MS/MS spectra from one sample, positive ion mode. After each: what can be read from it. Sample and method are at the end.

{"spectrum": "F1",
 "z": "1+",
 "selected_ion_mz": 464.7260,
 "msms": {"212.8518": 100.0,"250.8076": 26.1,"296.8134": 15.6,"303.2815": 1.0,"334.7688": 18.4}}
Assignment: Reads as inorganic or metal-containing ion. Elutes at 1.1 min.

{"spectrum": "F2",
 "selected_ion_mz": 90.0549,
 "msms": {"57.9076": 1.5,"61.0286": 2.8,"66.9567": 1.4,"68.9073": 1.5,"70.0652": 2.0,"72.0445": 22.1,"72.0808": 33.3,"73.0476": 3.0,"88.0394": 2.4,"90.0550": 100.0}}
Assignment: Precursor loses H2O to 72.0445. C3H8NO2+; most likely C3H7NO2 as [M+H]+. No structure assigned. Elutes at 1.2 min.

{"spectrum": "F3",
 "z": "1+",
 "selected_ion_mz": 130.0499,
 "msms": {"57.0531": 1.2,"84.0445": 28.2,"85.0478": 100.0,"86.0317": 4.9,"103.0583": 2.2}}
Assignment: Precursor loses CH2O2 to 84.0445. Ion formula C5H8NO3+; adduct and structure open. Some main peaks are unassigned, so the spectrum may be mixed. Elutes at 1.2 min.

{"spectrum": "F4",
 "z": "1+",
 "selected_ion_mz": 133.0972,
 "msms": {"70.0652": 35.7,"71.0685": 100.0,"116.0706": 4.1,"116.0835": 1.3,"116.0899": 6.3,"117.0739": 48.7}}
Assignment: C5H13N2O2+; most likely C5H12N2O2 as [M+H]+. No structure assigned. Some main peaks are unassigned, so the spectrum may be mixed. Elutes at 1.1 min.

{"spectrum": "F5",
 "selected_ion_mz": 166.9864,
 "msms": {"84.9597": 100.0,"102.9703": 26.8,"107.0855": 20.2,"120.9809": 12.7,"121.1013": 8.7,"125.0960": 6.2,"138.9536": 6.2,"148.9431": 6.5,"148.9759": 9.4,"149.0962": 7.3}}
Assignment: Precursor loses CH2O2 to 120.9809, CH2O2 + H2O to 102.9703. Elutes at 1.0 min.

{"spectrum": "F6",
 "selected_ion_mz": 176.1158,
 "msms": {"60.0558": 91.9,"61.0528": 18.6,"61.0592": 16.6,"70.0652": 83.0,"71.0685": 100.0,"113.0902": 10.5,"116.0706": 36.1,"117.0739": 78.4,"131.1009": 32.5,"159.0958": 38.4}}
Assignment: Low-mass fragments fit 116.0706 C5H10NO2+, 70.0652 C4H8N+. Elutes at 1.2 min.

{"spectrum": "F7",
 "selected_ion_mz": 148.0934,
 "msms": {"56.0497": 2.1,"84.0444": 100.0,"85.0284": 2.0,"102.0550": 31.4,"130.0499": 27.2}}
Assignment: No annotation. Elutes at 1.3 min.

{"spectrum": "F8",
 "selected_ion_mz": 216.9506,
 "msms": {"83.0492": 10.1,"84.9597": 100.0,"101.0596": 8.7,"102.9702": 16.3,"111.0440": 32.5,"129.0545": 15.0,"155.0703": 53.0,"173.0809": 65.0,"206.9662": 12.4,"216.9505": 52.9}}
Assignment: Unknown. Elutes at 1.0 min.

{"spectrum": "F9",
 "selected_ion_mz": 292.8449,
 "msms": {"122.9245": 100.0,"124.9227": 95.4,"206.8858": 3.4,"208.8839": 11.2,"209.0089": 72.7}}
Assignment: Reads as inorganic or metal-containing ion. Elutes at 1.1 min.

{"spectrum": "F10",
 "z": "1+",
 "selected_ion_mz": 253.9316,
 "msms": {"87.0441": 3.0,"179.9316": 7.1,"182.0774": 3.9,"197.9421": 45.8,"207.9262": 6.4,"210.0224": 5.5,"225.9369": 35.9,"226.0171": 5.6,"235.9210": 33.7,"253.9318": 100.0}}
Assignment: Reads as inorganic or metal-containing ion. Elutes at 1.0 min.

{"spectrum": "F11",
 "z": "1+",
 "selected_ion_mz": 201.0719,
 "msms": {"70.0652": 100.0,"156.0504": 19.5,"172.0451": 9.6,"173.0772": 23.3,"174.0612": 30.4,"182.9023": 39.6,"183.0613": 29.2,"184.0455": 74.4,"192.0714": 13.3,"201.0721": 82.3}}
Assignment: Precursor loses NH3 to 184.0455, H2O to 183.0613, HCN to 174.0612, CO to 173.0772. Elutes at 1.1 min.

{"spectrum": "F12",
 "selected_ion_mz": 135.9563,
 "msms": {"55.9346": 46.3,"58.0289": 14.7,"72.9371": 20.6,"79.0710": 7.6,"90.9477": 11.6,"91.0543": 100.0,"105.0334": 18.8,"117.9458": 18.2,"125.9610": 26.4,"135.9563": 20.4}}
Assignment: Reads as iron adduct ion (FeH4N2O3+). Elutes at 1.0 min.

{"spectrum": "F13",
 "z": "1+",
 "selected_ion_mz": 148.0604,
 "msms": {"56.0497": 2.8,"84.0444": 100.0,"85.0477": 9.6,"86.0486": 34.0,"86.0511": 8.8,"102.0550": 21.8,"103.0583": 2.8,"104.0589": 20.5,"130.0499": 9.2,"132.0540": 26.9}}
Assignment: Precursor loses CH2O2 to 102.0550, CH2O2 + H2O to 84.0444. [M+H]+ of C5H9NO4, probably glutamic acid, NC(CCC(=O)O)C(=O)O. Elutes at 1.3 min.
Possible structures for C5H9NO4 [M+H]+ (probability): glutamic acid, NC(CCC(=O)O)C(=O)O, p=0.84; something else, p=0.16

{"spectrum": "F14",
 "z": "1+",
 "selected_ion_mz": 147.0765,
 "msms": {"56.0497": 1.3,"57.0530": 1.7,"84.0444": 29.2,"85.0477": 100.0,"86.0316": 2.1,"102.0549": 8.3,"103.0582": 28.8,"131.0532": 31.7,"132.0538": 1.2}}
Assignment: Ion formula C5H11N2O3+; adduct and structure open. Some main peaks are unassigned, so the spectrum may be mixed. Elutes at 1.3 min.

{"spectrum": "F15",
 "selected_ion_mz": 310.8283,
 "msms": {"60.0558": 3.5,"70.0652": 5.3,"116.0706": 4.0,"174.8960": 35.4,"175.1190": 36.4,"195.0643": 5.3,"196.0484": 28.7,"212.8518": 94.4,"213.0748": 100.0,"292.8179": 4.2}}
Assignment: Precursor loses H3PO4 to 212.8518. Low-mass fragments fit 70.0652 C4H8N+. Elutes at 1.2 min.

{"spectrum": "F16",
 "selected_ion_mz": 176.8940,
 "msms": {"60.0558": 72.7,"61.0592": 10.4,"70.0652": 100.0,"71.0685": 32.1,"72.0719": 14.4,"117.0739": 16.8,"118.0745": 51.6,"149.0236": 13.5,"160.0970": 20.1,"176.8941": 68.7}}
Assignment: No confident match or formula. Elutes at 1.1 min.

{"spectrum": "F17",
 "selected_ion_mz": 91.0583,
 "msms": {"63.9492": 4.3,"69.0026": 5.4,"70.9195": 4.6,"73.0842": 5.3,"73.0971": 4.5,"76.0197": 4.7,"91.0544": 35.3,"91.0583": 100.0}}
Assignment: Tentative composition C3H8NO2+. What was isolated is the M+1 isotope of that ion. Elutes at 1.2 min.

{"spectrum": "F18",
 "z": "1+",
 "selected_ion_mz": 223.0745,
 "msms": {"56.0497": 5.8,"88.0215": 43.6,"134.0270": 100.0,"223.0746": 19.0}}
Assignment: [M+H]+ of C7H14N2O4S, probably Cystathionine, NC(CCSCC(N)C(=O)O)C(=O)O. Elutes at 1.2 min.
Possible structures for C7H14N2O4S [M+H]+ (probability): Cystathionine, NC(CCSCC(N)C(=O)O)C(=O)O, p=0.90; something else, p=0.10

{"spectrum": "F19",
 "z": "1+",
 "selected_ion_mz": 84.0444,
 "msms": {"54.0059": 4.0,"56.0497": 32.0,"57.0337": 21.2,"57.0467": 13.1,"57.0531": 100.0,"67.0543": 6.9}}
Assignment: Precursor loses HCN to 57.0337, CO to 56.0497. Tentative composition C4H6NO+. Possibly formed in the source. Some main peaks are unassigned, so the spectrum may be mixed. Elutes at 1.3 min.

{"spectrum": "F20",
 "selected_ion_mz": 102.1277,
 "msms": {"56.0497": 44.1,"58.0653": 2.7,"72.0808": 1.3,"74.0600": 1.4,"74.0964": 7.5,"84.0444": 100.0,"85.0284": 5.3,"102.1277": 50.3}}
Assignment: Ion formula C6H16N+; adduct and structure open. Some main peaks are unassigned, so the spectrum may be mixed. Elutes at 1.3 min.

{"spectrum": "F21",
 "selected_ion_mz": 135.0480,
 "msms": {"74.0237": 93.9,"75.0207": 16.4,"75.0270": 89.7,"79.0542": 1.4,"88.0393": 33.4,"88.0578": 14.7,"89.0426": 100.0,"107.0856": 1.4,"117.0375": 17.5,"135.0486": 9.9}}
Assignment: Precursor loses H2O to 117.0375, CH2O2 to 89.0426, C2H4O2 to 75.0270. Ion formula C4H8NO4+; adduct and structure open. What was isolated is the M+1 isotope of that ion. Elutes at 1.2 min.

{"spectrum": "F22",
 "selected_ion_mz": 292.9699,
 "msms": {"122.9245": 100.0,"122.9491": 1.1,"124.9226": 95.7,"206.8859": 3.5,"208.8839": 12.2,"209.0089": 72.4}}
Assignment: Reads as inorganic or metal-containing ion. Elutes at 1.1 min.

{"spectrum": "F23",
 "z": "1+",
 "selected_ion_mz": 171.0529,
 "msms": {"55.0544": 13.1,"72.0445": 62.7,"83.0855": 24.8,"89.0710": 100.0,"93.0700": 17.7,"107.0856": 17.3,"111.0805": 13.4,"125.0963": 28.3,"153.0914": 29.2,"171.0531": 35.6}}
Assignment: C5H12KN2O2+; most likely C5H12N2O2 as [M+K]+. No structure assigned. Likely class: Carboxylic acids and derivatives. This ion alone may not settle the call. Elutes at 1.1 min.

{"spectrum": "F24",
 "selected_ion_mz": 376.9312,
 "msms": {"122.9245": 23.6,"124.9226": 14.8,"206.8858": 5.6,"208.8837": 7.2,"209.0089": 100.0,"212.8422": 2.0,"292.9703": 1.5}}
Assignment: Ranked ion formulas (unconfirmed): C12H7BrFO8+ (score 0.13, explains 56%). Elutes at 1.1 min.

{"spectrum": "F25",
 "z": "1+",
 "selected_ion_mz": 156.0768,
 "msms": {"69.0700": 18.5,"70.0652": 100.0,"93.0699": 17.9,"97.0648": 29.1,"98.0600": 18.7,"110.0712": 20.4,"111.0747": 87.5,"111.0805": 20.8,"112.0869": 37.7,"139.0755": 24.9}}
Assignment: Precursor loses CO2 to 112.0869, CH2O2 to 110.0712. Tentative composition C6H10N3O2+. The call may need more than this one scan. Elutes at 1.2 min.

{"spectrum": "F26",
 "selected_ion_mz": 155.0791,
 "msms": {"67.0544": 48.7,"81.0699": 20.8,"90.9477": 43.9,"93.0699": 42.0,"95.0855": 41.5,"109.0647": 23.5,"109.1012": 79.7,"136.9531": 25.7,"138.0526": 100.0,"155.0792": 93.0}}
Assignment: Precursor loses NH3 to 138.0526. Elutes at 1.1 min.

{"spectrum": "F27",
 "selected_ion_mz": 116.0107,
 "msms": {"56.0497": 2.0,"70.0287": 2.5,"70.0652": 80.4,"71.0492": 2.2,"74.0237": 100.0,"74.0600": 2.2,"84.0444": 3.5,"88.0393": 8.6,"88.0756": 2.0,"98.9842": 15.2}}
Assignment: Precursor loses NH3 to 98.9842. Elutes at 1.2 min.

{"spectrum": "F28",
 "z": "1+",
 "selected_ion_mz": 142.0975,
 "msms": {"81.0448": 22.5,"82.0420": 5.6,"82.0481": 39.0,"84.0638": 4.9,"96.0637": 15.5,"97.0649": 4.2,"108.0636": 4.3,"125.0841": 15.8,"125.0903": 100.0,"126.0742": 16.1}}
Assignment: Tentative composition C6H12N3O+. Some main peaks are unassigned, so the spectrum may be mixed. Elutes at 1.0 min.

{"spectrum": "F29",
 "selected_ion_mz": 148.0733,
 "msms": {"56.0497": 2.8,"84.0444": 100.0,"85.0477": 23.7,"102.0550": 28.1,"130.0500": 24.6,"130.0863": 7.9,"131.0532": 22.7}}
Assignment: Low-mass fragments fit 102.0550 C4H8NO2+, 84.0444 C4H6NO+. Elutes at 1.3 min.

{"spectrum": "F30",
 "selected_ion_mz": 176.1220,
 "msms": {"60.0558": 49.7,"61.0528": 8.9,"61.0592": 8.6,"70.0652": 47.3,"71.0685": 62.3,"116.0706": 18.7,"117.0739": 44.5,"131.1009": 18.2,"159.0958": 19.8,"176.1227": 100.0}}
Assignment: Precursor loses NH3 to 159.0958, CH3NO to 131.1009. Ion formula C6H15N4O2+; adduct and structure open. What was isolated is the M+1 isotope of that ion. Elutes at 1.2 min.

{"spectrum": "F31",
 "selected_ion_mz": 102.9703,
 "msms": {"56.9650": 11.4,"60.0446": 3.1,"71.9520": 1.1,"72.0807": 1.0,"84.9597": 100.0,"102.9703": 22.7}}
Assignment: Reads as inorganic or metal-containing ion. Elutes at 1.0 min.

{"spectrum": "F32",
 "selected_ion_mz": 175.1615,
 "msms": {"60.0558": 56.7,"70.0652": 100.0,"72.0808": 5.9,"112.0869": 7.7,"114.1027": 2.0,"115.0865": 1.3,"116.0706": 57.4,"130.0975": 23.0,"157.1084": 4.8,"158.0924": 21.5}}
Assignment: Unknown. Elutes at 1.2 min.

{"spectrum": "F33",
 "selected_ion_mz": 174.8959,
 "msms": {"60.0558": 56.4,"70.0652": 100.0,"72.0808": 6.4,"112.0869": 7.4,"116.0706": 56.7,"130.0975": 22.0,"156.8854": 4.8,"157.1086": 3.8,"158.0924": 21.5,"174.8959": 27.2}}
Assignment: Unassigned. Elutes at 1.1 min.

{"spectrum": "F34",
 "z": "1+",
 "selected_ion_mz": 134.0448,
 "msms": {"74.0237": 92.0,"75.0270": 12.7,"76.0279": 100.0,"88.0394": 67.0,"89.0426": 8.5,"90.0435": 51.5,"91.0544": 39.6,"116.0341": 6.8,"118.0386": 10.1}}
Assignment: Precursor loses CH2O2 to 88.0394, C2H4O2 to 74.0237. Ion formula C4H8NO4+; adduct and structure open. Some main peaks are unassigned, so the spectrum may be mixed. Elutes at 1.2 min.

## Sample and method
MS platform: Q Exactive HF
Run type: pooled QC
Method: reverse phase, positive mode, data dependent acquisition, Q Exactive HF
Data set: Komagataella phaffii metabolites RP MeOH
